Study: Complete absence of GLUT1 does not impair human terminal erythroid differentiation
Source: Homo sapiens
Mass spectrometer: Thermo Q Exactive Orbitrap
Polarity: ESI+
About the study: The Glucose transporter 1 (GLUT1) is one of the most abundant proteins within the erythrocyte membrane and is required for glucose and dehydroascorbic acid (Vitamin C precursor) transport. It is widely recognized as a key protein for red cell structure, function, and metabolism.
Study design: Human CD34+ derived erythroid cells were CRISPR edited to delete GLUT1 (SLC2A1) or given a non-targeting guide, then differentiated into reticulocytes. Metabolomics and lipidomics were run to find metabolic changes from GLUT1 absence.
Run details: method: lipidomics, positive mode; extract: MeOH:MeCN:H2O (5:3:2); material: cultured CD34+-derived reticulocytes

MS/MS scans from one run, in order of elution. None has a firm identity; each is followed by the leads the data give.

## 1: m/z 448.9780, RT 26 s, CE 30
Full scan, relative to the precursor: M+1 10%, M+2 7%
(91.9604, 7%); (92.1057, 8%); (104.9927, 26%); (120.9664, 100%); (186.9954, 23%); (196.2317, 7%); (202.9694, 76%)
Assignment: Likely inorganic or metal-containing ion. Estimated probability 0.80.

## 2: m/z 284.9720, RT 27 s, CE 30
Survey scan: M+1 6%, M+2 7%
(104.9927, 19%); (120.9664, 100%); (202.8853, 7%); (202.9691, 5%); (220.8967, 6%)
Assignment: Likely inorganic or metal-containing ion. Estimated probability 0.80.

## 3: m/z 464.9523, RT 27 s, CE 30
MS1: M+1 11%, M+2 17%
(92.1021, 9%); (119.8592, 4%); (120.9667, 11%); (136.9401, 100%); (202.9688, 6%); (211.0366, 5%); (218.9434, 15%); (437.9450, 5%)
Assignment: Likely inorganic or metal-containing ion. Estimated probability 0.80.

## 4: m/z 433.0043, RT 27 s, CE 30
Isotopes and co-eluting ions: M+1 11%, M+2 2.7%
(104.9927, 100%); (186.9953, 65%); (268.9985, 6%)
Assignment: Probably not a sample metabolite as such: salt cluster ion, C10H15O10Na6+. Estimated probability 0.87.

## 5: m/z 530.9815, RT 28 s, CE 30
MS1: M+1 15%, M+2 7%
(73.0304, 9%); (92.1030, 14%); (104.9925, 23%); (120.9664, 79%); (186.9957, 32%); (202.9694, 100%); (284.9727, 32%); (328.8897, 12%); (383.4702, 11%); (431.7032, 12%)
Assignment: Likely inorganic or metal-containing ion. Estimated probability 0.80.

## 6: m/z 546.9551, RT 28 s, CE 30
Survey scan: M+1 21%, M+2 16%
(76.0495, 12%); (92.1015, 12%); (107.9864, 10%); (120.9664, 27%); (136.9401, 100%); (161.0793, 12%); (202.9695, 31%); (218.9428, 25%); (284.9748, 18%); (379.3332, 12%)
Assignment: Likely inorganic or metal-containing ion. Estimated probability 0.80.

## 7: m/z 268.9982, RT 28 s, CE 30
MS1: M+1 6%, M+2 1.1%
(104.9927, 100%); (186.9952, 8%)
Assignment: Probably not a sample metabolite as such: salt cluster ion, C6H9O6Na4+. Estimated probability 0.97.

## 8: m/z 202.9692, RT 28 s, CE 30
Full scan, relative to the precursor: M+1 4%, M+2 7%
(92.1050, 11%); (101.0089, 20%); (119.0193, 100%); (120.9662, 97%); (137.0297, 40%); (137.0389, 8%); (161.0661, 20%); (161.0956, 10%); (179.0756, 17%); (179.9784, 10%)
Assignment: Probably not a sample metabolite as such: salt cluster ion, C2H6O6PNa2+. A better scan would help confirm this. Estimated probability 0.95.

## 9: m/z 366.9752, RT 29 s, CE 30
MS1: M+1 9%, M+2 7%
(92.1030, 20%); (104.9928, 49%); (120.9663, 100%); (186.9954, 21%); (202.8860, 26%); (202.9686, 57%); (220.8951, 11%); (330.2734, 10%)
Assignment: Probably not a sample metabolite as such: salt cluster ion, C6H12O10PNa4+. Estimated probability 0.93.

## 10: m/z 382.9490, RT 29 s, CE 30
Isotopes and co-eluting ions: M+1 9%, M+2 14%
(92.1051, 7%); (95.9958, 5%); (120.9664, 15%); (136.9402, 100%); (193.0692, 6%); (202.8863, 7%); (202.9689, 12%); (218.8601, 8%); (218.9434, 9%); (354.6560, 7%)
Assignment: Likely inorganic or metal-containing ion. Estimated probability 0.80.

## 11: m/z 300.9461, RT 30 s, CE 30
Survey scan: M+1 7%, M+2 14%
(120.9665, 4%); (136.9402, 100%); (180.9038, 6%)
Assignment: Probably not a sample metabolite as such: salt cluster ion, C6H9O6Na2K2+. Estimated probability 0.97.

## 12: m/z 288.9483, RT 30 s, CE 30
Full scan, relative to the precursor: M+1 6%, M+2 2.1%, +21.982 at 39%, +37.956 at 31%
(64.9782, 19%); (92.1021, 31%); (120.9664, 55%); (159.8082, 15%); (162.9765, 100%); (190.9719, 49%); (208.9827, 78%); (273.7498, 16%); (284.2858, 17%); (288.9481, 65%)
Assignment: Mass differences fit HPO3 to 208.9827, H3PO4 to 190.9719. [M+Na]+ of C3H8O10P2; best candidate, uncertain: 2,3-Bisphosphoglyceric acid, O=C(O)C(COP(=O)(O)O)OP(=O)(O)O. Estimated probability 0.59.
Candidates for C3H8O10P2 [M+Na]+, with the chance of each: 2,3-Bisphosphoglyceric acid, O=C(O)C(COP(=O)(O)O)OP(=O)(O)O 0.59 | 1,3-Bisphosphoglyceric acid, O=C(OP(=O)(O)O)C(O)COP(=O)(O)O 0.24 | O=C(O)C(O)COP(=O)(O)OP(=O)(O)O 0.04 | phosphono 3-hydroxy-2-phosphonooxypropanoate, O=C(OP(=O)(O)O)C(CO)OP(=O)(O)O 0.04 | none of these 0.09

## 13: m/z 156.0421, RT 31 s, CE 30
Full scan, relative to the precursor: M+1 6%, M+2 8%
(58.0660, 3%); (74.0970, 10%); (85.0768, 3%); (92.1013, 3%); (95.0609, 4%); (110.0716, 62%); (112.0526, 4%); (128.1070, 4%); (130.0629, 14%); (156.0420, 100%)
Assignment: Best ion formula, uncertain: C3H11NO4P+. The call may need more than this one scan.

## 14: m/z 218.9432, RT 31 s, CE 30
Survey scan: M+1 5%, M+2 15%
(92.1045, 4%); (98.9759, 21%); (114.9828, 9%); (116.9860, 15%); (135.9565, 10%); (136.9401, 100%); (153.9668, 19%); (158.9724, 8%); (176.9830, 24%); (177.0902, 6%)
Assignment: Likely inorganic or metal-containing ion. Estimated probability 0.80.

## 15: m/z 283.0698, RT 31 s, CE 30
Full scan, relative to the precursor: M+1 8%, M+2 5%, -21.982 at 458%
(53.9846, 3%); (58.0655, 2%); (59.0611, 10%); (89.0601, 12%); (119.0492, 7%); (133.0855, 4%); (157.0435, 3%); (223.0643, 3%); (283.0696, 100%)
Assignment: Unassigned.
